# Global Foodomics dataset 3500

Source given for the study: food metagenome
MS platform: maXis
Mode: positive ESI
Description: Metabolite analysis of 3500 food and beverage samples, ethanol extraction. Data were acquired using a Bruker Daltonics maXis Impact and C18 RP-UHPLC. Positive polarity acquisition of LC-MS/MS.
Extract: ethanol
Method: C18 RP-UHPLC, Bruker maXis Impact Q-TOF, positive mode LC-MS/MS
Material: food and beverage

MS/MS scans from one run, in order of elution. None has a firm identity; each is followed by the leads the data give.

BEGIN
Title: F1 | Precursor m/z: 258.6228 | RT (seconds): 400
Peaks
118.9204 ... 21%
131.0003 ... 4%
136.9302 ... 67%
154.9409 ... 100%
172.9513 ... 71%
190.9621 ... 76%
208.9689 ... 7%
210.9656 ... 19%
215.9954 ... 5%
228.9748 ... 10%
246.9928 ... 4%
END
Reads as inorganic or metal-containing ion. Estimated probability 0.80.

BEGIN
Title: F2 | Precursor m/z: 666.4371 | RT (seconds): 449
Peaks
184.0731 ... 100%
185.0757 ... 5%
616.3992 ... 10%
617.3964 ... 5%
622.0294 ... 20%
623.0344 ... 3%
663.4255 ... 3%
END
Tentatively the lipid PC 25:1;O2 (C33H64NO10P, [M+H]+). Estimated probability 0.81.

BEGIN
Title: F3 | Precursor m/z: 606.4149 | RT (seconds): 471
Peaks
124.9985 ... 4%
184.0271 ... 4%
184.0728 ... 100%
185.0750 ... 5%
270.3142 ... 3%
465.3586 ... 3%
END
C31H61NO8P+; most likely C31H60NO8P as [M+H]+. No structure assigned. Likely class: Glycerophospholipids. Estimated probability 0.84.

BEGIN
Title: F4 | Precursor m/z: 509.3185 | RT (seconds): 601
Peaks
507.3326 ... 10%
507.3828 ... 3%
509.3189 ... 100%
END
Ion formula C30H47NaO3P+; adduct and structure open. Another ion of the same compound would help confirm this.

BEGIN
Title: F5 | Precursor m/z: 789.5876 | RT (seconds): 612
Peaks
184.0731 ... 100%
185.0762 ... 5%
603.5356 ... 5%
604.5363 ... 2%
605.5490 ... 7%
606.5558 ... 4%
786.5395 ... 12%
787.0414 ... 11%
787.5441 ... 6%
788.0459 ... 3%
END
C46H82N2O6P+; most likely C46H81N2O6P as [M+H]+. No structure assigned. Likely class: Sphingolipids. Estimated probability 0.84.

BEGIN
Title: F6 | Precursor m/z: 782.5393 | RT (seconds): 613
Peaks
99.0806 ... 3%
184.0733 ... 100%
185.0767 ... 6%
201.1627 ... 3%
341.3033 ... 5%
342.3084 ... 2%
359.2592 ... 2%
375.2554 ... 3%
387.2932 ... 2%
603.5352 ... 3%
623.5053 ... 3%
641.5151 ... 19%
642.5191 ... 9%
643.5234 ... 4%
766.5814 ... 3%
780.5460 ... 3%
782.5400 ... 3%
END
Tentative composition C43H77NO9P+. Likely class: Glycerophospholipids. Estimated probability 0.74.
Fragment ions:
m/z 782.5400 precursor
m/z 641.5151 C41H69O5+
m/z 341.3033 C21H41O3+

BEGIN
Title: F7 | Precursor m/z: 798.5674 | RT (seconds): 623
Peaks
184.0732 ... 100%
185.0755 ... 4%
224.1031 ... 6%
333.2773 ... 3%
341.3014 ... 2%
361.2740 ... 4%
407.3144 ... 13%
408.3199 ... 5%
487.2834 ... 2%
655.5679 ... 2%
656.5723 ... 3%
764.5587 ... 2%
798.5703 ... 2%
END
C44H81NO9P+; most likely C44H80NO9P as [M+H]+. No structure assigned. Likely class: Glycerophospholipids. Estimated probability 0.76.
Fragment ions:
m/z 798.5703 precursor
m/z 407.3144 C25H43O4+
m/z 224.1031 C8H19NO4P+

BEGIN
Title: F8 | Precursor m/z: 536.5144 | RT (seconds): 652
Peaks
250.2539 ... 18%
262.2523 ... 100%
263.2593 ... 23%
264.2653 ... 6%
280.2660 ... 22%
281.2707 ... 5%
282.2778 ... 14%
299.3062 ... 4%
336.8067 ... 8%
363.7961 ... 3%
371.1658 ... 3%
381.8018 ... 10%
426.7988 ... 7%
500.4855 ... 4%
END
Tentative formulas, best first: C38H66N+ 0.26.

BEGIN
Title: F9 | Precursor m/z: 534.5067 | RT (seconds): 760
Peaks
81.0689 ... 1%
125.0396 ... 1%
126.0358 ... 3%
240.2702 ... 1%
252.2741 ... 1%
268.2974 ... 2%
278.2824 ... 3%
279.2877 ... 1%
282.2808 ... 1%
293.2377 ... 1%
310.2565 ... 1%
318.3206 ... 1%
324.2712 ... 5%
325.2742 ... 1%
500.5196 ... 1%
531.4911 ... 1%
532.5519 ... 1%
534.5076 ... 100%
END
Tentative formulas, best first: C35H68NS+ 0.11. Neutral losses: H2S to 500.5196.
